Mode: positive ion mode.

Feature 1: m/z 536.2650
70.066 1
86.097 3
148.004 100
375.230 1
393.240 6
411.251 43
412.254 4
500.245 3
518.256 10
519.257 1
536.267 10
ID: Tentatively CC(CCC(=O)NCCS(=O)(=O)O)C1CCC2C3C(O)CC4CC(O)CCC4(C)C3CC(=O)C12C or a related isomer (C26H43NO7S, [M+Na]+). Class: Steroids and steroid derivatives. Observed at 230 s.
Assigned peaks: 411.251 C24H36NaO4+ | 518.256 C26H41NNaO6S+ | 536.267 C26H43NNaO7S+ (precursor)

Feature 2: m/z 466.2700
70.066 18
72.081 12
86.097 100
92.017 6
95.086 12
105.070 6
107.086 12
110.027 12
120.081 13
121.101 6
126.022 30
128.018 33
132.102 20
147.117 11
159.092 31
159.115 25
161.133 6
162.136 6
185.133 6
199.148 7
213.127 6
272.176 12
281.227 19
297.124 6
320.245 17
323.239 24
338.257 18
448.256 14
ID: Low-mass fragments fit 161.133 C12H17+, 159.092 C10H11N2+, 147.117 C11H15+, 132.102 C6H14NO2+, 121.101 C9H13+, 120.081 C8H10N+, 107.086 C8H11+, 105.070 C8H9+, 95.086 C7H11+, 86.097 C5H12N+, 72.081 C4H10N+, 70.066 C4H8N+. Often a marker: 159.092 (tryptophan immonium), 86.097 (leucine or isoleucine immonium), 70.066 (proline immonium); isomers are possible. Observed at 232 s.

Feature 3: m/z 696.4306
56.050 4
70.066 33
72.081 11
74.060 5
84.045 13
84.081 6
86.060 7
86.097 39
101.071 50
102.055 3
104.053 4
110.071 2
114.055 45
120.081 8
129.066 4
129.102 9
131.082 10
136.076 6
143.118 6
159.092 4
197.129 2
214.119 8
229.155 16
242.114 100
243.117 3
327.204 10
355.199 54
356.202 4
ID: Ion formula probably C33H58N7O9+. Observed at 233 s.
Assigned peaks: 70.066 C4H8N+ | 72.081 C4H10N+ | 74.060 C3H8NO+ | 84.045 C4H6NO+ | 84.081 C5H10N+ | 86.060 C4H8NO+ | 86.097 C5H12N+ | 101.071 C4H9N2O+ | 114.055 C5H8NO2+ | 120.081 C8H10N+ | 129.066 C5H9N2O2+ | 129.102 C6H13N2O+ | 131.082 C5H11N2O2+ | 136.076 C8H10NO+ | 143.118 C7H15N2O+ | 159.092 C10H11N2+ | 214.119 C9H16N3O3+ | 229.155 C11H21N2O3+ | 242.114 C10H16N3O4+ | 327.204 C15H27N4O4+ | 355.199 C16H27N4O5+

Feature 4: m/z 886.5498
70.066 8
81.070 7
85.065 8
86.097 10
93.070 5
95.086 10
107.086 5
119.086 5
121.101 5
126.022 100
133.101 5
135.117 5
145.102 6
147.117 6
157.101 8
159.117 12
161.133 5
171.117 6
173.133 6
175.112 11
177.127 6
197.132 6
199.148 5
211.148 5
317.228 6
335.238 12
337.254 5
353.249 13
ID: Low-mass fragments fit 173.133 C13H17+, 171.117 C13H15+, 161.133 C12H17+, 159.117 C12H15+, 157.101 C12H13+, 147.117 C11H15+, 145.102 C11H13+, 121.101 C9H13+, 95.086 C7H11+, 93.070 C7H9+, 86.097 C5H12N+, 85.065 C5H9O+, 81.070 C6H9+, 70.066 C4H8N+. Observed at 233 s.

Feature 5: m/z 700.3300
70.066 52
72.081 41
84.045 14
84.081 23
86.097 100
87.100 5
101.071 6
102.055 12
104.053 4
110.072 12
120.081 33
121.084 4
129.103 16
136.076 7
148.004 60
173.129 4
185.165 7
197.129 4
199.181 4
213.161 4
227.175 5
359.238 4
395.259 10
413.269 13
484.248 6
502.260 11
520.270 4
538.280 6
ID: Low-mass fragments fit 136.076 C8H10NO+, 129.103 C6H13N2O+, 120.081 C8H10N+, 110.072 C5H8N3+, 102.055 C4H8NO2+, 101.071 C4H9N2O+, 86.097 C5H12N+, 84.081 C5H10N+, 84.045 C4H6NO+, 72.081 C4H10N+, 70.066 C4H8N+. Often a marker: 120.081 (phenylalanine immonium), 86.097 (leucine or isoleucine immonium), 84.081 (lysine or pipecolate immonium); isomers are possible. Candidate ion formulas, none certain: C39H44F2N5O5+ (97% of fragment height); C42H43FN5O4+ (97% of fragment height). Observed at 234 s.

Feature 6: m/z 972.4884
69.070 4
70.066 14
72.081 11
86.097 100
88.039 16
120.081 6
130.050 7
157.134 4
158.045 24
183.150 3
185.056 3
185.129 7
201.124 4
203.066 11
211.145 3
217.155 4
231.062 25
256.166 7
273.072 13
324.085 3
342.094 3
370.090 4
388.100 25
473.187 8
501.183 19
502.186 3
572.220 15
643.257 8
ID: Ion formula probably C50H67N8O12+. The selected precursor is its M+1 isotope peak. Observed at 234 s.

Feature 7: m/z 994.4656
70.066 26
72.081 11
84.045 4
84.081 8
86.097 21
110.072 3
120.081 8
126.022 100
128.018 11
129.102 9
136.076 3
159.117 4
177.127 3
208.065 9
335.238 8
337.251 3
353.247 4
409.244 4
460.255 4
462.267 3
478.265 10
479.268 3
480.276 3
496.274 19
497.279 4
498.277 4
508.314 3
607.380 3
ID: Low-mass fragments fit 129.102 C6H13N2O+, 120.081 C8H10N+, 86.097 C5H12N+, 84.081 C5H10N+, 72.081 C4H10N+, 70.066 C4H8N+. Often a marker: 86.097 (leucine or isoleucine immonium), 70.066 (proline immonium); isomers are possible. Observed at 234 s.

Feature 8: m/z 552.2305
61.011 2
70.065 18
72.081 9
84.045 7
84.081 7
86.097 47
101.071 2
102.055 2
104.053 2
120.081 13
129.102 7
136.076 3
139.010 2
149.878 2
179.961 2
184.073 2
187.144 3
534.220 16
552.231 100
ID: Mass differences fit H2O to 534.220. Low-mass fragments fit 136.076 C8H10NO+, 129.102 C6H13N2O+, 120.081 C8H10N+, 86.097 C5H12N+, 84.081 C5H10N+, 84.045 C4H6NO+, 72.081 C4H10N+, 70.065 C4H8N+. Often a marker: 120.081 (phenylalanine immonium), 84.081 (lysine or pipecolate immonium), 84.045 (glutamate or glutamine fragment); isomers are possible. Candidate ion formulas, none certain: C24H34N5O10+ (85% of fragment height). Observed at 234 s.

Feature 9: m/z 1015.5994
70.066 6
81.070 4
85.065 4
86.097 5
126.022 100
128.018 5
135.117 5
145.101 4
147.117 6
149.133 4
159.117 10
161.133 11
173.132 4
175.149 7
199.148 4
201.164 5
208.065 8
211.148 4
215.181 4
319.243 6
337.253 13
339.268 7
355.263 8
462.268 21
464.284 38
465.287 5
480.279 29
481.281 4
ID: Low-mass fragments fit 161.133 C12H17+, 159.117 C12H15+, 147.117 C11H15+, 135.117 C10H15+, 86.097 C5H12N+, 70.066 C4H8N+. Observed at 235 s.

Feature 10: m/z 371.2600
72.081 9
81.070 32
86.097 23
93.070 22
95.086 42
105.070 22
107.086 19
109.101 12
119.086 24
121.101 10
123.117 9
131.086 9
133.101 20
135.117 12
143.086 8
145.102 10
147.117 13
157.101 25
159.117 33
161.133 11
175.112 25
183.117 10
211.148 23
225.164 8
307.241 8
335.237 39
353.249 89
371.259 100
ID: Low-mass fragments fit 161.133 C12H17+, 159.117 C12H15+, 157.101 C12H13+, 147.117 C11H15+, 145.102 C11H13+, 143.086 C11H11+, 135.117 C10H15+, 133.101 C10H13+, 131.086 C10H11+, 123.117 C9H15+, 121.101 C9H13+, 119.086 C9H11+, 109.101 C8H13+, 107.086 C8H11+, 105.070 C8H9+, 95.086 C7H11+, 93.070 C7H9+, 86.097 C5H12N+, 81.070 C6H9+, 72.081 C4H10N+. Often a marker: 86.097 (leucine or isoleucine immonium); isomers are possible. Observed at 235 s.

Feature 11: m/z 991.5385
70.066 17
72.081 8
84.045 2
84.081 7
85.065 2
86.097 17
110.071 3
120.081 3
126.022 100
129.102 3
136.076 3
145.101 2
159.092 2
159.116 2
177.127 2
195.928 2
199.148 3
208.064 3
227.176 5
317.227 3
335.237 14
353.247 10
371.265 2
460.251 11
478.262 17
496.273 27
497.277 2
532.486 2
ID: Ion formula probably C52H83N2O12S2+. Observed at 236 s.
Assigned peaks: 70.066 C4H8N+ | 72.081 C4H10N+ | 84.081 C5H10N+ | 86.097 C5H12N+ | 126.022 C2H8NO3S+ | 227.176 C12H23N2O2+ | 460.251 C26H38NO4S+

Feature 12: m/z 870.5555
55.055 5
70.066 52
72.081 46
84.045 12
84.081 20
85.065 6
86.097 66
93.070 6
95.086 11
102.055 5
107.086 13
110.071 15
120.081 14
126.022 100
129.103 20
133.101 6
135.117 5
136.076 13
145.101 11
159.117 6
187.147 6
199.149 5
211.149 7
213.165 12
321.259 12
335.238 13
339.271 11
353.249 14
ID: Low-mass fragments fit 159.117 C12H15+, 145.101 C11H13+, 136.076 C8H10NO+, 135.117 C10H15+, 133.101 C10H13+, 129.103 C6H13N2O+, 120.081 C8H10N+, 110.071 C5H8N3+, 107.086 C8H11+, 102.055 C4H8NO2+, 95.086 C7H11+, 93.070 C7H9+, 86.097 C5H12N+, 85.065 C5H9O+, 84.081 C5H10N+, 84.045 C4H6NO+, 72.081 C4H10N+, 70.066 C4H8N+, 55.055 C4H7+. Often a marker: 110.071 (histidine immonium), 86.097 (leucine or isoleucine immonium), 84.081 (lysine or pipecolate immonium); isomers are possible. Observed at 236 s.

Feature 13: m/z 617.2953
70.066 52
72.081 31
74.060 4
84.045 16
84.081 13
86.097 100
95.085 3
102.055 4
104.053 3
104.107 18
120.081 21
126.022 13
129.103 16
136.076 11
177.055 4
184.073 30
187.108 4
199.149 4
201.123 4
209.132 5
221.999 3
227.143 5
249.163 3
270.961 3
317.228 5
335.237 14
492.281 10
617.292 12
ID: Low-mass fragments fit 136.076 C8H10NO+, 129.103 C6H13N2O+, 120.081 C8H10N+, 104.107 C5H14NO+, 86.097 C5H12N+, 84.081 C5H10N+, 84.045 C4H6NO+, 72.081 C4H10N+, 70.066 C4H8N+. Often a marker: 120.081 (phenylalanine immonium), 104.107 (choline), 84.045 (glutamate or glutamine fragment); isomers are possible. Observed at 237 s.

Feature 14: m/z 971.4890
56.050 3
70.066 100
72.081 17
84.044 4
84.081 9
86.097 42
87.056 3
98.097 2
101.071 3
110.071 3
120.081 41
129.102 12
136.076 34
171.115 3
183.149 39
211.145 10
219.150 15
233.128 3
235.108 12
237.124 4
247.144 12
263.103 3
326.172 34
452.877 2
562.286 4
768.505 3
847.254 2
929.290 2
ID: C50H67N8O12+; most likely C50H66N8O12 as [M+H]+. No structure assigned. Observed at 237 s.
Assigned peaks: 70.066 C4H8N+ | 72.081 C4H10N+ | 84.081 C5H10N+ | 86.097 C5H12N+ | 120.081 C8H10N+ | 129.102 C6H13N2O+ | 136.076 C8H10NO+ | 183.149 C10H19N2O+ | 211.145 C11H19N2O2+ | 219.150 C13H19N2O+ | 235.108 C12H15N2O3+ | 247.144 C14H19N2O2+ | 326.172 C15H24N3O5+

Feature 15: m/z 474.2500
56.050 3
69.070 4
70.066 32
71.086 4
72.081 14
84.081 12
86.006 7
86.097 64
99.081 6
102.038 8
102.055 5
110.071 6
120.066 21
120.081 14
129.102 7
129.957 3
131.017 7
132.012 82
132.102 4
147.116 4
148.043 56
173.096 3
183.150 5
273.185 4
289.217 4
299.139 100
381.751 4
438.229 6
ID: Low-mass fragments fit 129.102 C6H13N2O+, 120.081 C8H10N+, 120.066 C4H10NO3+, 110.071 C5H8N3+, 102.055 C4H8NO2+, 99.081 C6H11O+, 86.097 C5H12N+, 84.081 C5H10N+, 72.081 C4H10N+, 70.066 C4H8N+. Often a marker: 86.097 (leucine or isoleucine immonium), 70.066 (proline immonium); isomers are possible. Observed at 238 s.

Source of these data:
Organism or sample type: Mus musculus
Instrument: Q Exactive
Preparation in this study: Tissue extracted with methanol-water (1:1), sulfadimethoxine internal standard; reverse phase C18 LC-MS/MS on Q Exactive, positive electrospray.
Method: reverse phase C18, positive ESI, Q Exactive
Extract: methanol-water (1:1)
Material: ileum
Title: ABX 3D Mouse Plates 1-16
Keywords: 3DMouse
MassIVE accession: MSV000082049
